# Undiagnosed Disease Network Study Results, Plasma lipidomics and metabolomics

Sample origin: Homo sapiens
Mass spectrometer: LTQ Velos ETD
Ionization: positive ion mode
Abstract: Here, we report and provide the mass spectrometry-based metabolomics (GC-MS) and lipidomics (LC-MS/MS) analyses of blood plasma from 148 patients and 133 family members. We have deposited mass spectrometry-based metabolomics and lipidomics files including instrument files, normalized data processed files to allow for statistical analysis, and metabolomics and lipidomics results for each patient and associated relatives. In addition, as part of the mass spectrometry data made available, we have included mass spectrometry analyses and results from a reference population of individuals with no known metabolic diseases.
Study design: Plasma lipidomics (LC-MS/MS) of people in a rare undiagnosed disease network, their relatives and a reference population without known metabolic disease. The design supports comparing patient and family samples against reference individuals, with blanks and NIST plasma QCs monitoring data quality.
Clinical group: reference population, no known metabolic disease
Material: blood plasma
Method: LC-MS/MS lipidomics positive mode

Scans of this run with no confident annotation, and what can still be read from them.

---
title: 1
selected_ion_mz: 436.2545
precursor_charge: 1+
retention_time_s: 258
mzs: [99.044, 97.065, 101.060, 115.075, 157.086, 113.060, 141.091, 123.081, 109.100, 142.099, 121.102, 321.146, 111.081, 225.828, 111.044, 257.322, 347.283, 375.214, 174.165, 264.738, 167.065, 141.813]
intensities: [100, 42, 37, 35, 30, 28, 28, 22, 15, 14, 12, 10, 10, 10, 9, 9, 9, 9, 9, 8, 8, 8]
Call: Best ion formula, uncertain: C20H38NO9+. This ion alone may not settle the call.
Fragment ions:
m/z 157.086 C8H13O3+
m/z 141.091 C8H13O2+
m/z 123.081 C8H11O+
m/z 121.102 C9H13+
m/z 115.075 C6H11O2+
m/z 113.060 C6H9O2+
m/z 111.081 C7H11O+
m/z 111.044 C6H7O2+
m/z 101.060 C5H9O2+
m/z 99.044 C5H7O2+
m/z 97.065 C6H9O+

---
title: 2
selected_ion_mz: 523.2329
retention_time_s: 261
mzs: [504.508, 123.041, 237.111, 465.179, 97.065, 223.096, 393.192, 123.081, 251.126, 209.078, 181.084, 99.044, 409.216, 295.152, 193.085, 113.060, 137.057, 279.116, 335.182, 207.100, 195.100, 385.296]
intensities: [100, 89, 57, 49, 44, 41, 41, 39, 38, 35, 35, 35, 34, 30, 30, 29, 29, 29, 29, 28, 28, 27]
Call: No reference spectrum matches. No confident formula. By mass alone: 123.081 C8H11O+, 113.060 C6H9O2+, 97.065 C6H9O+.

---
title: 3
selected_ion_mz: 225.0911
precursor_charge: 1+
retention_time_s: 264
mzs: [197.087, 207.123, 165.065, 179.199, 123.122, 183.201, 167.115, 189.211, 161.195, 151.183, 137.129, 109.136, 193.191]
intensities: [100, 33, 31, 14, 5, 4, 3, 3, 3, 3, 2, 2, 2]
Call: Ion formula C15H13O2+; adduct and structure open. This scan alone may not settle the call. Much of the strong signal is not assigned to this ion.

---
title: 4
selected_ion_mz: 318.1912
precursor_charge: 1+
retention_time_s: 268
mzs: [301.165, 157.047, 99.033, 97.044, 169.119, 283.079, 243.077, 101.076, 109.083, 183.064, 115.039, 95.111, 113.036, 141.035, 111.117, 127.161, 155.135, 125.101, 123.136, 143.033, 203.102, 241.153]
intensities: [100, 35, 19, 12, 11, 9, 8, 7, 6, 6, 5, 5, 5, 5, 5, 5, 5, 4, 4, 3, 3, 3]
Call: Best ion formula, uncertain: C15H28NO6+.
Fragment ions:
m/z 301.165 C15H25O6+
m/z 115.039 C5H7O3+
m/z 111.117 C8H15+

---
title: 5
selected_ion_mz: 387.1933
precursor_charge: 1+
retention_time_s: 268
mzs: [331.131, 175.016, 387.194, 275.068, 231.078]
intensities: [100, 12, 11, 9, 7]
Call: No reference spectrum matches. Formula candidates: C19H32O6P+, score 0.54. Under C19H32O6P+: fragment formulas: 331.131 C15H24O6P+, 275.068 C11H16O6P+, 231.078 C10H16O4P+, 175.016 C6H8O4P+. Losses from the precursor: C4H8 to 331.131.

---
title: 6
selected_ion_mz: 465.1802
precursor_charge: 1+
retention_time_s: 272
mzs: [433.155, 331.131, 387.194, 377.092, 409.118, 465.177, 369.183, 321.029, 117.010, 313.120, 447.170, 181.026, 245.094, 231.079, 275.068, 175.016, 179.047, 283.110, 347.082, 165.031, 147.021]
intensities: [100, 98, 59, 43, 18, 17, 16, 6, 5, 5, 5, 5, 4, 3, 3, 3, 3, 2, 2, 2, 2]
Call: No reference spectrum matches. Formula candidates: C20H35O8P2+, score 0.67. The first would be C20H34O8P2 as [M+H]+. Under C20H35O8P2+: fragments: 447.170 C20H33O7P2+, 433.155 C19H31O7P2+, 409.118 C16H27O8P2+, 377.092 C15H23O7P2+, 369.183 C19H30O5P+, 321.029 C11H15O7P2+, 313.120 C15H22O5P+, 181.026 C5H10O5P+. Losses from the precursor: CH4O to 433.155, C4H8 to 409.118.

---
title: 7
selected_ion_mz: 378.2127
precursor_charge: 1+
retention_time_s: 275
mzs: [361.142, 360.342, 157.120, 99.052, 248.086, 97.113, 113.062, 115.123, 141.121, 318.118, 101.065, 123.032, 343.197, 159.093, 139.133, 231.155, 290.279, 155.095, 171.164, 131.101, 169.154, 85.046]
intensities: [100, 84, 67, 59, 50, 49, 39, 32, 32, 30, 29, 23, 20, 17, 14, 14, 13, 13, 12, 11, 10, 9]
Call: Best ion formula, uncertain: C17H32NO8+. This scan alone may not settle the call. Much of the strong signal is not assigned to this ion.

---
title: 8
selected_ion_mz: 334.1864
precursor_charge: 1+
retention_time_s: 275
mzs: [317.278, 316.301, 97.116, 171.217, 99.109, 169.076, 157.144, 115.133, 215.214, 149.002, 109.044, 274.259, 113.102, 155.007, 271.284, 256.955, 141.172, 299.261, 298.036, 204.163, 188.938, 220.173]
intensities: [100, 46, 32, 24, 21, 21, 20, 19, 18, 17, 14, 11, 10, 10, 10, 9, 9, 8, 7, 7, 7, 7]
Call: Ion formula C15H28NO7+; adduct and structure open. This scan alone may not settle the call. Much of the strong signal is not assigned to this ion.

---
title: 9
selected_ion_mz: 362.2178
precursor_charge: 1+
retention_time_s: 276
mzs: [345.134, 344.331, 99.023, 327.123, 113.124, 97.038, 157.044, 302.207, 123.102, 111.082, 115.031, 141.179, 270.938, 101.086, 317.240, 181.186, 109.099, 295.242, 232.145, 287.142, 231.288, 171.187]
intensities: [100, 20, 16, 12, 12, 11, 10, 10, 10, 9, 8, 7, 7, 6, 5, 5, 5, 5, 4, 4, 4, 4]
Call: Ion formula C17H32NO7+; adduct and structure open. This scan alone may not settle the call. Much of the strong signal is not assigned to this ion.

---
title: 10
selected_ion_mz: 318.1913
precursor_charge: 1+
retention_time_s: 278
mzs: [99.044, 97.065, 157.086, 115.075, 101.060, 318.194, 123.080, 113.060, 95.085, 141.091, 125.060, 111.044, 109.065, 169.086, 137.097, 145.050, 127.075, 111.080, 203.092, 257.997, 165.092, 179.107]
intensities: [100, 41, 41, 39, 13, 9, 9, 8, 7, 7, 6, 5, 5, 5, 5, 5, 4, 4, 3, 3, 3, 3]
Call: Likely formula C15H24O6 ([M+NH4]+, ion C15H28NO6+).
Fragment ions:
m/z 318.194 precursor
m/z 169.086 C9H13O3+
m/z 157.086 C8H13O3+
m/z 145.050 C6H9O4+
m/z 141.091 C8H13O2+
m/z 137.097 C9H13O+
m/z 125.060 C7H9O2+
m/z 123.080 C8H11O+
m/z 115.075 C6H11O2+
m/z 113.060 C6H9O2+
m/z 111.044 C6H7O2+
m/z 109.065 C7H9O+
m/z 101.060 C5H9O2+
m/z 99.044 C5H7O2+
m/z 97.065 C6H9O+
m/z 95.085 C7H11+
Ranked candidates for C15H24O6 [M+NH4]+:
CC=COC1C(C2COC(C)(C)O2)OC2OC(C)(C)OC21: 0.11
other: 0.89

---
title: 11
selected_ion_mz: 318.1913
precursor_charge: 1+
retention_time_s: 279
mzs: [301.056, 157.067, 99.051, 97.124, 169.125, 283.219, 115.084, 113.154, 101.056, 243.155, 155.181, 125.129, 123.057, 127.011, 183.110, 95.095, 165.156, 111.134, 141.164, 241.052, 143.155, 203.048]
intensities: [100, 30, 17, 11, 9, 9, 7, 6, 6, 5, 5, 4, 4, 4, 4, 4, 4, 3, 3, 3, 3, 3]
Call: Ion formula C15H28NO6+; adduct and structure open. This scan alone may not settle the call. Much of the strong signal is not assigned to this ion.

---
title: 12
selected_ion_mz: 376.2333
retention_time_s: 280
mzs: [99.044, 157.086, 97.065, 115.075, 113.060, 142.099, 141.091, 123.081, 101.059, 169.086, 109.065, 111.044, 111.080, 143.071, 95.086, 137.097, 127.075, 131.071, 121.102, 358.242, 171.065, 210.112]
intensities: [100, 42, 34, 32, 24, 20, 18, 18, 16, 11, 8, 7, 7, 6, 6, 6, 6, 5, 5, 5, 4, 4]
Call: Best ion formula, uncertain: C18H34NO7+. This scan alone may not settle the call.
Fragment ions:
m/z 171.065 C8H11O4+
m/z 169.086 C9H13O3+
m/z 157.086 C8H13O3+
m/z 143.071 C7H11O3+
m/z 141.091 C8H13O2+
m/z 137.097 C9H13O+
m/z 131.071 C6H11O3+
m/z 127.075 C7H11O2+
m/z 123.081 C8H11O+
m/z 121.102 C9H13+
m/z 115.075 C6H11O2+
m/z 113.060 C6H9O2+
m/z 111.080 C7H11O+
m/z 111.044 C6H7O2+
m/z 109.065 C7H9O+
m/z 101.059 C5H9O2+
m/z 99.044 C5H7O2+
m/z 97.065 C6H9O+
m/z 95.086 C7H11+

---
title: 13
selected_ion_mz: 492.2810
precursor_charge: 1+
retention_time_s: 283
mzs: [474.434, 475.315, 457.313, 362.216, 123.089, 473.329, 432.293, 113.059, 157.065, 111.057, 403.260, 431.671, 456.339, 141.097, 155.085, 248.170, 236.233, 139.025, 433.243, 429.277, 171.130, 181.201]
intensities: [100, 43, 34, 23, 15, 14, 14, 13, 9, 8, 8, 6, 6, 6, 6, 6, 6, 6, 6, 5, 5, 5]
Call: Ion formula C23H42NO10+; adduct and structure open. This scan alone may not settle the call. Much of the strong signal is not assigned to this ion.

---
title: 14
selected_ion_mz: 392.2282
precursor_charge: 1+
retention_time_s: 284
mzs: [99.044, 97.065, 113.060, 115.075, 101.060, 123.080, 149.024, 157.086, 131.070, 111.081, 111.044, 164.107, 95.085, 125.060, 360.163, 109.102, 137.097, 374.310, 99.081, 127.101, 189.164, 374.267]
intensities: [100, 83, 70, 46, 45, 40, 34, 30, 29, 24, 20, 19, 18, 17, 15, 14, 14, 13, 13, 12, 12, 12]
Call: Best ion formula, uncertain: C18H34NO8+.
Fragment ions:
m/z 189.164 C14H21+
m/z 164.107 C10H14NO+
m/z 157.086 C8H13O3+
m/z 149.024 C8H5O3+
m/z 137.097 C9H13O+
m/z 131.070 C6H11O3+
m/z 125.060 C7H9O2+
m/z 123.080 C8H11O+
m/z 115.075 C6H11O2+
m/z 113.060 C6H9O2+
m/z 111.081 C7H11O+
m/z 111.044 C6H7O2+
m/z 109.102 C8H13+
m/z 101.060 C5H9O2+
m/z 99.081 C6H11O+
m/z 99.044 C5H7O2+
m/z 97.065 C6H9O+
m/z 95.085 C7H11+

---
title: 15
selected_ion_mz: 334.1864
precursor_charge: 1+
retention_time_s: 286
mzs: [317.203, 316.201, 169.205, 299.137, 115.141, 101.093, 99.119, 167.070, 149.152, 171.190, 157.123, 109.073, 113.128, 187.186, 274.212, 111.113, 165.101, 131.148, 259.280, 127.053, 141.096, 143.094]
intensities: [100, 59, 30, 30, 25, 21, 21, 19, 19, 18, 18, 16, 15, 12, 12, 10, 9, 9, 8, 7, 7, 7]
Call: Ion formula C15H28NO7+; adduct and structure open. This scan alone may not settle the call. Much of the strong signal is not assigned to this ion.
